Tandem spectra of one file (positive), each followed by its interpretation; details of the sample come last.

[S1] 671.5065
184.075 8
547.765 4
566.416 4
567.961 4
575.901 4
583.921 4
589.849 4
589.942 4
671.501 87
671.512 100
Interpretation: Reads as inorganic or metal-containing ion. (p = 0.65). It comes off at 339 s.

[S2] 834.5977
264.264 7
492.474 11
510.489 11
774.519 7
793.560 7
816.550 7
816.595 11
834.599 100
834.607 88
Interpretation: C44H84NO13+; most likely C44H83NO13 as [M+H]+. No structure assigned. It comes off at 450 s.

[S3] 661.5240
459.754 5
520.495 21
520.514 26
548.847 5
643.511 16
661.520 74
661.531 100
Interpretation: Tentatively the lipid PE-Cer 34:1;O2 (C36H73N2O6P, [M+H]+). (p = 0.51). It comes off at 558 s.
Assigned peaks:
643.511 C36H72N2O5P+ loss of H2O
661.520 C36H74N2O6P+ precursor
661.531 C36H74N2O6P+ precursor

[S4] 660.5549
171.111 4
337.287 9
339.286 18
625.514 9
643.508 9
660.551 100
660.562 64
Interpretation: Ion formula probably C41H74NO5+. It comes off at 729 s.

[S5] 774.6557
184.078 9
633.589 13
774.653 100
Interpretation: Tentatively the lipid SM 39:1;O2 (C44H89N2O6P, [M+H]+). The selected precursor is its M+1 isotope peak. (p = 0.66). It comes off at 808 s.

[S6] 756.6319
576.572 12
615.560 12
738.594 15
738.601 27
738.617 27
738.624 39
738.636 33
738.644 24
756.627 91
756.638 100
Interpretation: Ion formula probably C44H87NO6P+. Another ion of the same compound would help confirm this. It comes off at 809 s.

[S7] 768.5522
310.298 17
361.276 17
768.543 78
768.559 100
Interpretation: Ion formula probably C43H79NO8P+. It comes off at 892 s.

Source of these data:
Source: Homo sapiens
Preparation in this study: Plasma lipid extraction; UPLC (ACQUITY H-Class) coupled to TripleTOF 5600 mass spectrometer.
Material: plasma
Dataset: Comparable plasma lipid changes in patients with high-grade cervical intraepithelial neoplasia and patients with cervical cancer
Keywords: Cervical cancer, Lipid metabolism
